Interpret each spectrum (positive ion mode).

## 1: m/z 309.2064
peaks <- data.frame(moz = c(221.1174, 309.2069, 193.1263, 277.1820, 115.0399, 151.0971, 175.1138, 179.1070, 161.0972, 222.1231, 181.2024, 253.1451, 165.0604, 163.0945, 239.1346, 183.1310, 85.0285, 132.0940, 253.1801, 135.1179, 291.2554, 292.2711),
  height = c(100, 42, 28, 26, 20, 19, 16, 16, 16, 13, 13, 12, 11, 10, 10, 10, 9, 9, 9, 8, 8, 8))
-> Tentative composition C18H29O4+. RT = 5.9 min

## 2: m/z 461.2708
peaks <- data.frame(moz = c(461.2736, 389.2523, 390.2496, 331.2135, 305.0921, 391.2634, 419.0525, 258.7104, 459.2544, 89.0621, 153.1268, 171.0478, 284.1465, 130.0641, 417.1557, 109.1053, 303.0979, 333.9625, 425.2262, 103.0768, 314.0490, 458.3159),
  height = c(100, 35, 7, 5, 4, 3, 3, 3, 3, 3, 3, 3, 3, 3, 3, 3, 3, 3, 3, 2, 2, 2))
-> By mass alone: 130.0641 C9H8N+. No formula scored well. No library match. RT = 4.2 min

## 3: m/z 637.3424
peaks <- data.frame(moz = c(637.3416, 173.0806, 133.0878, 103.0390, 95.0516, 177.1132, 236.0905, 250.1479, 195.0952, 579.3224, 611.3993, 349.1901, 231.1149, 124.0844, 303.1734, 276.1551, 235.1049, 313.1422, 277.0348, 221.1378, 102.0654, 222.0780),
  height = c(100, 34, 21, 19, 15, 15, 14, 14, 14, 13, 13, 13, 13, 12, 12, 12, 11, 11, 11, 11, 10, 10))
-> By mass alone: 103.0390 C4H7O3+, 102.0654 C3H8N3O+. No formula scored well. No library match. RT = 4.1 min

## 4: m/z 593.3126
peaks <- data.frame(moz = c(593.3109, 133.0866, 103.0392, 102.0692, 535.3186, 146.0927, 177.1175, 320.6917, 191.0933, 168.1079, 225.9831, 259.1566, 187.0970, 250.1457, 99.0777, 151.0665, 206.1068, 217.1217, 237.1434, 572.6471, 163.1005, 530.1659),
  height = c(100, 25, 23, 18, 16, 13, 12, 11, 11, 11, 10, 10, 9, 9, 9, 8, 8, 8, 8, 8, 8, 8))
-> By mass alone: 133.0866 C6H13O3+, 103.0392 C4H7O3+. No formula scored well. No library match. RT = 4.1 min

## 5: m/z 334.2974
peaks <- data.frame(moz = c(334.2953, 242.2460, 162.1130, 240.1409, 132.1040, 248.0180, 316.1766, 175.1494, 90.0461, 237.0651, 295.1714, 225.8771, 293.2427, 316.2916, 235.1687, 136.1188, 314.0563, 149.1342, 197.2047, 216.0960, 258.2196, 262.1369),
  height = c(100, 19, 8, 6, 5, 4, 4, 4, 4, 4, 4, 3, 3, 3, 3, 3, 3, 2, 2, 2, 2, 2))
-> Tentative composition C18H40NO4+. A better scan would help confirm this. RT = 5.3 min

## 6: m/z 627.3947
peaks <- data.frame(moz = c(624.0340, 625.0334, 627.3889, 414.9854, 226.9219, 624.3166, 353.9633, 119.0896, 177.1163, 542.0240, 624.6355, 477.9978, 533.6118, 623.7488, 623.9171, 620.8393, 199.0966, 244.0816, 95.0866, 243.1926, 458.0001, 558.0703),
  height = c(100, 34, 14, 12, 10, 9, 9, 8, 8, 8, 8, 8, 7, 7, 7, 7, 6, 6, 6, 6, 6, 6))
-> No formula scored well. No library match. RT = 4.6 min

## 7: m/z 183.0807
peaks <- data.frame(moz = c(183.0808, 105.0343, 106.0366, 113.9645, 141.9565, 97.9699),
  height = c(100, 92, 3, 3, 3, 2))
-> The ion is C13H11O+. A better scan would help confirm this. RT = 5.1 min

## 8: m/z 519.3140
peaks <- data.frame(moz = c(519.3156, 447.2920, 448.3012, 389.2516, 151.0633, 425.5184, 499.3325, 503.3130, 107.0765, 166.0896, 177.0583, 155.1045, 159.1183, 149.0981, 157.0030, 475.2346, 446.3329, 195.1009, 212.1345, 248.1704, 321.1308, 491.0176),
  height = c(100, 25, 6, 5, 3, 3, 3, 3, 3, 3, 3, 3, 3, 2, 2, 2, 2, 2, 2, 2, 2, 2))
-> Tentative composition C24H48NaO10+. RT = 4.5 min.
Peaks: m/z 155.1045 C7H16NaO2+ | m/z 195.1009 C11H15O3+ | m/z 519.3156 precursor

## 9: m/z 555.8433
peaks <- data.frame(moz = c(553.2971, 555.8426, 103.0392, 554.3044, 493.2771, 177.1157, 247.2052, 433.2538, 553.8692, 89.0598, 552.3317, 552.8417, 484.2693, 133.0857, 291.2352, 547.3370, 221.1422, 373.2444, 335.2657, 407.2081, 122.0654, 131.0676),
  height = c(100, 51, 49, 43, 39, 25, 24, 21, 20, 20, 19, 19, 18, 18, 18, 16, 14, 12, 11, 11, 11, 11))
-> By mass alone: 103.0392 C4H7O3+, 89.0598 C4H9O2+. No formula scored well. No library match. RT = 6.3 min

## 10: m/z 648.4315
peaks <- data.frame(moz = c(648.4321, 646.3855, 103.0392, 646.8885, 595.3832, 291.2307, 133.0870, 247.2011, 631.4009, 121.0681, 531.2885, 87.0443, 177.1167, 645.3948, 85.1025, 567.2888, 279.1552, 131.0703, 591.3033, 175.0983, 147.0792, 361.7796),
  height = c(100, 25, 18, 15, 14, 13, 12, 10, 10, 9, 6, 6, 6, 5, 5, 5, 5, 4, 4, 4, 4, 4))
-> The ion is C33H62NO11+. RT = 6.4 min

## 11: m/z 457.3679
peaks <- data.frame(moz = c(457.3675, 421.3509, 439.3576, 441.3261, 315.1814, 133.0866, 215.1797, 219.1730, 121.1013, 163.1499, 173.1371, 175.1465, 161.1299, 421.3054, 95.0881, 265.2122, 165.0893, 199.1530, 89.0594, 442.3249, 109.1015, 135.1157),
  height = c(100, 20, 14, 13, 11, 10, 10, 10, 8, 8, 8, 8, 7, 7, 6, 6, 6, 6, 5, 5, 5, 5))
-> The ion is C30H49O3+. RT = 6.5 min

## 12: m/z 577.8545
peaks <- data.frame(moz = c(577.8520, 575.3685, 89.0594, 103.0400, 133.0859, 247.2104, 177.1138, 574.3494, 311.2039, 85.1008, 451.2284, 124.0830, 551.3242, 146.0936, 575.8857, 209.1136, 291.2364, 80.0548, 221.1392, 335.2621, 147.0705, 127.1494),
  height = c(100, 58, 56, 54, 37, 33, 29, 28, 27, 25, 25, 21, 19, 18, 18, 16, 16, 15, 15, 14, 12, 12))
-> By mass alone: 133.0859 C6H13O3+, 89.0594 C4H9O2+, 85.1008 C6H13+. No formula scored well. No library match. RT = 6.3 min

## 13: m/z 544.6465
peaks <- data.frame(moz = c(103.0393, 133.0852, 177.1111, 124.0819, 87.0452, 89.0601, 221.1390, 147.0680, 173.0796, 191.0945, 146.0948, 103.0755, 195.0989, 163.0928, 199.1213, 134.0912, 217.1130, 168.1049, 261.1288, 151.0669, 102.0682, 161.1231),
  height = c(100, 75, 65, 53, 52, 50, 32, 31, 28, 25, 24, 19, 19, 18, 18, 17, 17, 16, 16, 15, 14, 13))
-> By mass alone: 103.0755 C5H11O2+, 103.0393 C4H7O3+, 89.0601 C4H9O2+. No formula scored well. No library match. RT = 4.0 min

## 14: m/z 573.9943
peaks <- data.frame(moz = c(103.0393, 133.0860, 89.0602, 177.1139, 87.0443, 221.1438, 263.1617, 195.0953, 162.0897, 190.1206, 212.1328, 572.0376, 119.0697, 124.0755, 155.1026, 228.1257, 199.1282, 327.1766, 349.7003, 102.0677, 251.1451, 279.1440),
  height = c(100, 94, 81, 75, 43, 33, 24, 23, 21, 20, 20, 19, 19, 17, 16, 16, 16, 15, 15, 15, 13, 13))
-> By mass alone: 133.0860 C6H13O3+, 119.0697 C5H11O3+, 103.0393 C4H7O3+, 89.0602 C4H9O2+, 87.0443 C4H7O2+. No formula scored well. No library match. RT = 4.1 min

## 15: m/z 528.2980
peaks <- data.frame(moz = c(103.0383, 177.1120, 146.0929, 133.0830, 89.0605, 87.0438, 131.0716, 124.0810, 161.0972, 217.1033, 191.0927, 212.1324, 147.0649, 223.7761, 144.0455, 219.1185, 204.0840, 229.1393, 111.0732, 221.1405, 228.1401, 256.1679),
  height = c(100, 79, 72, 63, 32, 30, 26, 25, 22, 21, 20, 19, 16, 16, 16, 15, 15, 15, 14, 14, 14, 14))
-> Tentative composition C27H46NO7S+. The call may need more than this one scan. RT = 4.0 min.
Peaks: m/z 87.0438 C4H7O2+ | m/z 103.0383 C4H7O3+ | m/z 147.0649 C6H11O4+ | m/z 191.0927 C11H13NO2+• | m/z 204.0840 C12H14NS+ | m/z 217.1033 C14H17S+ | m/z 219.1185 C14H19S+ | m/z 228.1401 C12H22NOS+ | m/z 256.1679 C17H22NO+

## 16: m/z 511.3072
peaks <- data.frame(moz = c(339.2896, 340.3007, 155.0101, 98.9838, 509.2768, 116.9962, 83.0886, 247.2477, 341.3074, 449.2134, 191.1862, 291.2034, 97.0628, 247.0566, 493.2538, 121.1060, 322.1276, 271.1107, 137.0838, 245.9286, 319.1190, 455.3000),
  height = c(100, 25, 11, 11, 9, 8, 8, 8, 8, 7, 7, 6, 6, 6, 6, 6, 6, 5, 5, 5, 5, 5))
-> Tentative composition C28H47O6S+. A better scan would help confirm this. RT = 5.8 min.
Peaks: m/z 247.0566 C17H11S+ | m/z 319.1190 C14H23O6S+ | m/z 339.2896 C21H39O3+

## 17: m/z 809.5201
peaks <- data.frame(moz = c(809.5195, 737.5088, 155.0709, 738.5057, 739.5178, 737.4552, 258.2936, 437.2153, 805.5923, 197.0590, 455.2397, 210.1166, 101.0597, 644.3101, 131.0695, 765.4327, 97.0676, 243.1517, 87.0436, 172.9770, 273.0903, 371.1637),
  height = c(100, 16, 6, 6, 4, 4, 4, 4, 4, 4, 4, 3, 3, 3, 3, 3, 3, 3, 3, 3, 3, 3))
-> By mass alone: 155.0709 C8H11O3+, 87.0436 C4H7O2+. No formula scored well. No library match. RT = 5.8 min

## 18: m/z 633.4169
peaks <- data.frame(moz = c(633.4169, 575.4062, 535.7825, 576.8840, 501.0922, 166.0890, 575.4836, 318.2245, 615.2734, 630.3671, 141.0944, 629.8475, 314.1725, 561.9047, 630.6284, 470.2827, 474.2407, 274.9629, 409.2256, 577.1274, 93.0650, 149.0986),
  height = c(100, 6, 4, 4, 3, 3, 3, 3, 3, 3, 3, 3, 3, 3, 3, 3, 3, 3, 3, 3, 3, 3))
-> Tentative composition C31H62NaO11+. A better scan would help confirm this. RT = 6.9 min

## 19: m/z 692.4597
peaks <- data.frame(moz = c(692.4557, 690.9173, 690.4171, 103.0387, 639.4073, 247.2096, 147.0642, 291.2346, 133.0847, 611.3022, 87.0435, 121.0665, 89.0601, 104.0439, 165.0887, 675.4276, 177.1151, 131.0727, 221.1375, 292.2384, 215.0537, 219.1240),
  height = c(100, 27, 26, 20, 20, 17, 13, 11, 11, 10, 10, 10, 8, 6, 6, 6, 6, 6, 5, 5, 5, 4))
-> Tentative composition C35H66NO12+. RT = 6.4 min

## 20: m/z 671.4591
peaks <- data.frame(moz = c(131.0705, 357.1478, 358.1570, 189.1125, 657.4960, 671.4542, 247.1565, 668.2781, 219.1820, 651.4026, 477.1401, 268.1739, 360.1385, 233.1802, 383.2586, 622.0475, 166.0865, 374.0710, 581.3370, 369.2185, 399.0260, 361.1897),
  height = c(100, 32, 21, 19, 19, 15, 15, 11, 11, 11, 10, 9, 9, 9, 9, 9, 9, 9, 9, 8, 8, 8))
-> By mass alone: 131.0705 C6H11O3+. No formula scored well. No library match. RT = 5.4 min

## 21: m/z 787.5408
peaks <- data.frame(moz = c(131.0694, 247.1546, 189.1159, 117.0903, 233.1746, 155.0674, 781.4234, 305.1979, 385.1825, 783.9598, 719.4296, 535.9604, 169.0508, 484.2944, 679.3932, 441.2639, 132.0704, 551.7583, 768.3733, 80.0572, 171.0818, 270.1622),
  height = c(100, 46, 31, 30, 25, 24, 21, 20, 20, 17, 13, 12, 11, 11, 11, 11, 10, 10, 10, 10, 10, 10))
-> Tentative composition C39H79O15+. RT = 5.8 min

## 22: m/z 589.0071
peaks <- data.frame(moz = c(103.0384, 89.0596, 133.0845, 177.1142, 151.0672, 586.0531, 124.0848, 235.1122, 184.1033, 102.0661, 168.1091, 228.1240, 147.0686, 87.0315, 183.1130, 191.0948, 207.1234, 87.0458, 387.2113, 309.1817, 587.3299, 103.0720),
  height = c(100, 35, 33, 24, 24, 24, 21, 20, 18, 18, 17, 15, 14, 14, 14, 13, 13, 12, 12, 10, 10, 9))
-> By mass alone: 103.0384 C4H7O3+, 89.0596 C4H9O2+. No formula scored well. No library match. RT = 4.1 min

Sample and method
Organism or sample type: Homo sapiens
Mass spectrometer: maXis impact HD
Material: stool (fecal swab)
Extract: 90% ethanol-water
Method: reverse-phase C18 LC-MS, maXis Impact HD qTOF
Dataset: American Gut Phase 1 - Metabolomics
Tags: human, stool, fecal, metabolome
Accession: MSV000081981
